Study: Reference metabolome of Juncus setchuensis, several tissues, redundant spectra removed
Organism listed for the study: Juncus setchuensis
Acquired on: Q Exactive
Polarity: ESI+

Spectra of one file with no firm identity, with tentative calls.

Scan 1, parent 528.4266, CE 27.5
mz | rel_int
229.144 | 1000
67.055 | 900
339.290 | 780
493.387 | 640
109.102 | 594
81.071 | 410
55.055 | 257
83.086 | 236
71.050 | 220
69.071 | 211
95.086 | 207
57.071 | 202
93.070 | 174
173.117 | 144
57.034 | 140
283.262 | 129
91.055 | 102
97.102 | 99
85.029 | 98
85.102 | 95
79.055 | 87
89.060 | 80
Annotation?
Best ion formula, uncertain: C30H58NO6+.
Fragment ions: 339.290: C21H39O3+; 229.144: C12H21O4+; 173.117: C9H17O3+; 109.102: C8H13+; 97.102: C7H13+; 95.086: C7H11+; 93.070: C7H9+; 91.055: C7H7+; 85.102: C6H13+; 85.029: C4H5O2+; 83.086: C6H11+; 81.071: C6H9+; 79.055: C6H7+; 71.050: C4H7O+; 69.071: C5H9+; 67.055: C5H7+; 57.071: C4H9+; 57.034: C3H5O+; 55.055: C4H7+

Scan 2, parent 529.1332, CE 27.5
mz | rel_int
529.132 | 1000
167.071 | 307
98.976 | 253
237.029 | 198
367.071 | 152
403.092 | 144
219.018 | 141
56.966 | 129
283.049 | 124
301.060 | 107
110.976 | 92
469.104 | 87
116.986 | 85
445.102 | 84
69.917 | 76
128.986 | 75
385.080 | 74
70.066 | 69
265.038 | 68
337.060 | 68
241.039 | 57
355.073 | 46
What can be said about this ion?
No confident formula. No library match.

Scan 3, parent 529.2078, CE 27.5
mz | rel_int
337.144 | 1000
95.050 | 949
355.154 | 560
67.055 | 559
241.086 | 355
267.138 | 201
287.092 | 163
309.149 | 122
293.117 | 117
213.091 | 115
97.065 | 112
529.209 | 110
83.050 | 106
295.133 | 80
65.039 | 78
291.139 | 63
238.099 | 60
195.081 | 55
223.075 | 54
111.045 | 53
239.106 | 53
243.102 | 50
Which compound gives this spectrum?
Best ion formula, uncertain: C28H33O10+. (p = 0.61).
Fragment ions: 529.209: precursor; 355.154: C21H23O5+; 337.144: C21H21O4+; 309.149: C20H21O3+; 295.133: C19H19O3+; 293.117: C19H17O3+; 291.139: C20H19O2+; 287.092: C16H15O5+; 267.138: C18H19O2+; 243.102: C15H15O3+; 241.086: C15H13O3+; 239.106: C16H15O2+; 223.075: C15H11O2+; 213.091: C14H13O2+; 195.081: C14H11O+; 111.045: C6H7O2+; 97.065: C6H9O+; 95.050: C6H7O+; 83.050: C5H7O+; 67.055: C5H7+; 65.039: C5H5+

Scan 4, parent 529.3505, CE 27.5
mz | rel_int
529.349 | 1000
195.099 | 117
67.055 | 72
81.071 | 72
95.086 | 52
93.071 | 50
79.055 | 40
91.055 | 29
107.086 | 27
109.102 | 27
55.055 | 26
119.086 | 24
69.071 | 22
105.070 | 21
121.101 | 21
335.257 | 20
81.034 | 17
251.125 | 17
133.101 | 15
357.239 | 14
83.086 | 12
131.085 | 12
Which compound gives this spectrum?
Fragments with one fitting formula: 133.101 C10H13+, 131.085 C10H11+, 121.101 C9H13+, 119.086 C9H11+, 109.102 C8H13+, 107.086 C8H11+, 105.070 C8H9+, 95.086 C7H11+, 93.071 C7H9+, 91.055 C7H7+, 83.086 C6H11+, 81.034 C5H5O+. No confident formula. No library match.

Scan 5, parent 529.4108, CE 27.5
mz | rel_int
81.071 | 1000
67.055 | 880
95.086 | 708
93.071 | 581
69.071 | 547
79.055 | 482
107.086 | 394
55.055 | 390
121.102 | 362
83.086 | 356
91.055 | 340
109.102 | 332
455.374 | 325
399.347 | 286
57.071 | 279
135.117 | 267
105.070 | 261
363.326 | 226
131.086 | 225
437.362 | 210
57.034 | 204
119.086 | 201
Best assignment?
Fragments with one fitting formula: 135.117 C10H15+, 131.086 C10H11+, 121.102 C9H13+, 119.086 C9H11+, 109.102 C8H13+, 107.086 C8H11+, 105.070 C8H9+, 95.086 C7H11+, 93.071 C7H9+, 91.055 C7H7+. No confident formula. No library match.

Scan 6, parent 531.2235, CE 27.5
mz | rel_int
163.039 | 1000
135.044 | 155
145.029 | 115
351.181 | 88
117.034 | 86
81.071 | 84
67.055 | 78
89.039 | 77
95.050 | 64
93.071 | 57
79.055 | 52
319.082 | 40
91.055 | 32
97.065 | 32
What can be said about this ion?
C28H35O10+; most likely C28H34O10 as [M+H]+. No structure assigned. (p = 0.77).
Fragment ions: 351.181: C19H27O6+; 319.082: C16H15O7+; 163.039: C9H7O3+; 145.029: C9H5O2+; 135.044: C8H7O2+; 117.034: C8H5O+; 95.050: C6H7O+; 93.071: C7H9+; 89.039: C7H5+; 81.071: C6H9+; 79.055: C6H7+; 67.055: C5H7+

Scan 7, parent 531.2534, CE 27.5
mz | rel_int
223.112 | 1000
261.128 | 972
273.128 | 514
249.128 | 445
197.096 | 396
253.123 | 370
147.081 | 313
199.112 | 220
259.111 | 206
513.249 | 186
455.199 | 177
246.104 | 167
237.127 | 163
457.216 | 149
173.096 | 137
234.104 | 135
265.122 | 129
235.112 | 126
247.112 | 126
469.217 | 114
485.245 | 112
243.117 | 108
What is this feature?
Best ion formula, uncertain: C36H35O4+. (p = 0.62).
Fragment ions: 469.217: C34H29O2+ loss of C2H6O2; 273.128: C20H17O+; 265.122: C18H17O2+; 261.128: C19H17O+; 253.123: C17H17O2+; 249.128: C18H17O+; 247.112: C18H15O+; 246.104: C18H14O+•; 243.117: C19H15+; 237.127: C17H17O+; 235.112: C17H15O+; 234.104: C17H14O+•; 223.112: C16H15O+; 199.112: C14H15O+; 197.096: C14H13O+; 173.096: C12H13O+; 147.081: C10H11O+

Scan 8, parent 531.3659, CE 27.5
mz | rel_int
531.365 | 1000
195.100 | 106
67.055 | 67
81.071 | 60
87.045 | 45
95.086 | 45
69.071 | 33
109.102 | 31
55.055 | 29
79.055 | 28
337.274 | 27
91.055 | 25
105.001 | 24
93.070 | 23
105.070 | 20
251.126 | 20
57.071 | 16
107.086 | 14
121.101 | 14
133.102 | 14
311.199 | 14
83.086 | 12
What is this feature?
Best ion formula, uncertain: C30H52NaO6+.
Fragment ions: 531.365: precursor; 337.274: C21H37O3+; 311.199: C19H28NaO2+; 251.126: C12H20NaO4+; 195.100: C9H16NaO3+; 133.102: C10H13+; 121.101: C9H13+; 109.102: C8H13+; 107.086: C8H11+; 105.070: C8H9+; 95.086: C7H11+; 93.070: C7H9+; 91.055: C7H7+; 87.045: C4H7O2+; 83.086: C6H11+; 81.071: C6H9+; 79.055: C6H7+; 69.071: C5H9+; 67.055: C5H7+; 57.071: C4H9+; 55.055: C4H7+
